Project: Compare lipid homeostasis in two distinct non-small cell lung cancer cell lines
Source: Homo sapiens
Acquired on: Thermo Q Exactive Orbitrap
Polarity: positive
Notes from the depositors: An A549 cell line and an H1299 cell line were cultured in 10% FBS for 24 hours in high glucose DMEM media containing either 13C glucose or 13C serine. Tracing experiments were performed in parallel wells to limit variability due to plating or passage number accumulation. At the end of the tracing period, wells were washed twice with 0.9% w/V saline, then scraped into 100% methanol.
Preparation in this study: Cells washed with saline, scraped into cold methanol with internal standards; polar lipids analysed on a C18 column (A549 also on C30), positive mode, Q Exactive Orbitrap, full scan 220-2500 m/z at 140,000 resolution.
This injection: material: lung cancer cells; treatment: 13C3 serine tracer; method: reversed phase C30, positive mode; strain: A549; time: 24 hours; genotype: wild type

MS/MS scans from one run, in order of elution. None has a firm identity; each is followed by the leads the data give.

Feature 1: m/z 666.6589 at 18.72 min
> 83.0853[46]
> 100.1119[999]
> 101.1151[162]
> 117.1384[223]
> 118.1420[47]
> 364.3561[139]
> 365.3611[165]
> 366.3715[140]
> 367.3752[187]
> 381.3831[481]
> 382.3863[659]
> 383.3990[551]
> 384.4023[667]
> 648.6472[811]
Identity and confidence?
The ion is C42H85N2O3+. The selected precursor is its M+1 isotope peak.

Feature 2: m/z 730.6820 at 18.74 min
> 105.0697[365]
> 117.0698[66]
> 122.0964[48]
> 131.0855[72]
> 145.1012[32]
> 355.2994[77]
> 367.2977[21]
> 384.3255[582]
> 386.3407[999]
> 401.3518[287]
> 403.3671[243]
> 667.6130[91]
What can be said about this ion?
Low-mass fragments fit 131.0855 C10H11+, 117.0698 C9H9+, 105.0697 C8H9+. Candidate ion formulas, none certain: C46H88N3O3+, score 0.24. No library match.

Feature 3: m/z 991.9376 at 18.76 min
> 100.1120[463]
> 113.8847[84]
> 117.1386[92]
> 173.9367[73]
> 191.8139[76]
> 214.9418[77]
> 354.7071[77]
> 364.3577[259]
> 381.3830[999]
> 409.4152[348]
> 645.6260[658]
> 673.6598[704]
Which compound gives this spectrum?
Low-mass fragments fit 117.1386 C6H17N2+, 100.1120 C6H14N+. Formula: undetermined. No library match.

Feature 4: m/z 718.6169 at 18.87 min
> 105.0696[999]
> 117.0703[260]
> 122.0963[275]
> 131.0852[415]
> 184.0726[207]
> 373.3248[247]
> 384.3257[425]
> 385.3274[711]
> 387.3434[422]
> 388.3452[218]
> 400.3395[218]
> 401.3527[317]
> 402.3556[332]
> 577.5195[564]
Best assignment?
Low-mass fragments fit 131.0852 C10H11+, 122.0963 C8H12N+, 117.0703 C9H9+, 105.0696 C8H9+. Formula: undetermined. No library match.

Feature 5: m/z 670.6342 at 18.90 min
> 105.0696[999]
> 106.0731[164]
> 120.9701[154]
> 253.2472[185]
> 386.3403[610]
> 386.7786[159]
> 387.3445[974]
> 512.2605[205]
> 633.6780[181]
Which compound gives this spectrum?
Candidate ion formulas, none certain: C41H84NO5+, score 0.58. Top candidate: [M+NH4]+ of C41H80O5. Under C41H84NO5+: main product ions: 387.3445 C23H47O4+, 105.0696 C8H9+. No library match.

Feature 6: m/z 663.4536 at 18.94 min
> 57.0700[57] (C4H9+)
> 91.9979[50]
> 100.1120[206]
> 117.1383[51]
> 144.1760[30]
> 324.3232[32]
> 364.3559[121]
> 381.3836[443]
> 383.1402[238] (C22H24O4P+)
> 439.2026[518] (C26H32O4P+)
> 495.2653[999] (C30H40O4P+)
> 551.3264[382] (C34H48O4P+)
> 607.3879[103] (C38H56O4P+)
> 645.6263[116]
Which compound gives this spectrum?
Tentative composition C42H64O4P+. This spectrum alone may not be enough to confirm it. Estimated probability 0.74.
Ranked candidates for C42H63O4P [M+H]+: Tris(2,4-di-tert-butylphenyl)phosphate, CC(C)(C)c1ccc(OP(=O)(Oc2ccc(C(C)(C)C)cc2C(C)(C)C)Oc2ccc(C(C)(C)C)cc2C(C)(C)C)c(C(C)(C)C)c1: 12%; tris[4-(2,4,4-trimethylpentan-2-yl)phenyl] phosphate, CC(C)(C)CC(C)(C)c1ccc(OP(=O)(Oc2ccc(C(C)(C)CC(C)(C)C)cc2)Oc2ccc(C(C)(C)CC(C)(C)C)cc2)cc1: 3%; tris(4-octylphenyl) phosphate, CCCCCCCCc1ccc(OP(=O)(Oc2ccc(CCCCCCCC)cc2)Oc2ccc(CCCCCCCC)cc2)cc1: 3%; tris(3,5-ditert-butylphenyl) phosphate, CC(C)(C)c1cc(OP(=O)(Oc2cc(C(C)(C)C)cc(C(C)(C)C)c2)Oc2cc(C(C)(C)C)cc(C(C)(C)C)c2)cc(C(C)(C)C)c1: 3%; none of these: 79%

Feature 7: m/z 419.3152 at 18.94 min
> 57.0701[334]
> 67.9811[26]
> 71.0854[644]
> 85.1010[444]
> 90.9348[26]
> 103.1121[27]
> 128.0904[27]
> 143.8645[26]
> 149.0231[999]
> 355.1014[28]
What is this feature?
Candidate ion formulas, none certain: C26H43O4+, score 0.87. Top candidate: [M+H]+ of C26H42O4. Under C26H43O4+: fragment formulas: 149.0231 C8H5O3+, 85.1010 C6H13+, 71.0854 C5H11+, 57.0701 C4H9+. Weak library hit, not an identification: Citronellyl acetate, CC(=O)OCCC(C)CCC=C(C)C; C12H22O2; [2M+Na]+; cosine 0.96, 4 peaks.

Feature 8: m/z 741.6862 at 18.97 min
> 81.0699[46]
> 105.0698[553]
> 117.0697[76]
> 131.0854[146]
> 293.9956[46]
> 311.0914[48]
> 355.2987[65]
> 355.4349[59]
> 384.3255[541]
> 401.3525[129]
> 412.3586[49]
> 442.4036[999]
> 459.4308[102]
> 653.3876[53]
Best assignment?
Low-mass fragments fit 131.0854 C10H11+, 117.0697 C9H9+, 105.0698 C8H9+. Candidate ion formulas, none certain: C48H89N2O3+, score 0.28. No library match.

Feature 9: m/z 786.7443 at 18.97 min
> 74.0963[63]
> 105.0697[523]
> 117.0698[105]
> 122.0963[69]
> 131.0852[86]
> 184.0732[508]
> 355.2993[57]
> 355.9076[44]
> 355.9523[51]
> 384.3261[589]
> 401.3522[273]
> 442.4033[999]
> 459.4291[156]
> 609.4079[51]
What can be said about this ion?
Low-mass fragments fit 131.0852 C10H11+, 122.0963 C8H12N+, 117.0698 C9H9+, 105.0697 C8H9+, 74.0963 C4H12N+. Formula: undetermined. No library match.

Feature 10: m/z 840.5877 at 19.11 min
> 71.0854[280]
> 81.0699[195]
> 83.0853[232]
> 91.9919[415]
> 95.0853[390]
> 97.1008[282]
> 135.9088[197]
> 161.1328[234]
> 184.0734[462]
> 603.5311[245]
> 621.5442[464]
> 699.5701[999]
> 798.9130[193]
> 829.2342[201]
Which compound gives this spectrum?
Precursor loses C2H8NO4P to 699.5701. Low-mass fragments fit 161.1328 C12H17+, 97.1008 C7H13+, 95.0853 C7H11+, 83.0853 C6H11+, 81.0699 C6H9+, 71.0854 C5H11+. Formula: undetermined. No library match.

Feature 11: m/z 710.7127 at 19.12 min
> 100.1119[894] (C6H14N+)
> 117.1382[96] (C6H17N2+)
> 346.7825[88]
> 364.3558[191] (C24H46NO+)
> 366.3701[126]
> 381.3831[842] (C24H49N2O+)
> 383.3986[932] (C24H51N2O+)
> 410.4127[95] (C25H52N3O+)
> 457.0385[90]
> 496.2671[124]
> 497.2705[140]
> 553.3301[145]
> 647.6434[999] (C42H83N2O2+)
> 674.6671[150]
What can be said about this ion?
Tentative composition C44H92N3O3+. Another ion of the same compound would help confirm this. Estimated probability 0.76.

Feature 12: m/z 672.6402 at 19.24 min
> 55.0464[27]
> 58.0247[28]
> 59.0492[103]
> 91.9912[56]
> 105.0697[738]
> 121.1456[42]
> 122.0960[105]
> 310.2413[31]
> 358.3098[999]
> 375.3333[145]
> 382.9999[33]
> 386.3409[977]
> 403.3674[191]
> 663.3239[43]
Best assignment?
Low-mass fragments fit 122.0960 C8H12N+, 105.0697 C8H9+, 59.0492 C3H7O+. Candidate ion formulas, none certain: C43H82N3O2+, score 0.49. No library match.

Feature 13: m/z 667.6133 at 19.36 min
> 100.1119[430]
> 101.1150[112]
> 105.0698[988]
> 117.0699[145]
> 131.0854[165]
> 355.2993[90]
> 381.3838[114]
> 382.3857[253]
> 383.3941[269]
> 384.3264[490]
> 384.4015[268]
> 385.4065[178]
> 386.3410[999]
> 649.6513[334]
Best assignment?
Candidate ion formulas, none certain: C44H79N2O2+, score 0.62. Under C44H79N2O2+: peaks explained: 386.3410 C26H44NO+, 384.3264 C26H42NO+, 381.3838 C24H49N2O+, 355.2993 C25H39O+, 131.0854 C10H11+, 117.0699 C9H9+, 105.0698 C8H9+, 100.1119 C6H14N+. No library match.

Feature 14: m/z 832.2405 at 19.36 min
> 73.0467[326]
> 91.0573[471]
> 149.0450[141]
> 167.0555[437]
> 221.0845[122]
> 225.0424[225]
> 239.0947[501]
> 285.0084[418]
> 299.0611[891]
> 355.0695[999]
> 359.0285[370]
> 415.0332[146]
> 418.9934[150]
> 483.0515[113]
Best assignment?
Reads as siloxane background ion. Estimated probability 0.95.

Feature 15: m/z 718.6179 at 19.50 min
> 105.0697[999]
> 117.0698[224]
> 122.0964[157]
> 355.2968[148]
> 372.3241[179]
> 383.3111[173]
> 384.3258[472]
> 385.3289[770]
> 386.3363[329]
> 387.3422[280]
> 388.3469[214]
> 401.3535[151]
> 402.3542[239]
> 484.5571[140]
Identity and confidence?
Low-mass fragments fit 122.0964 C8H12N+, 117.0698 C9H9+, 105.0697 C8H9+. Formula: undetermined. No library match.
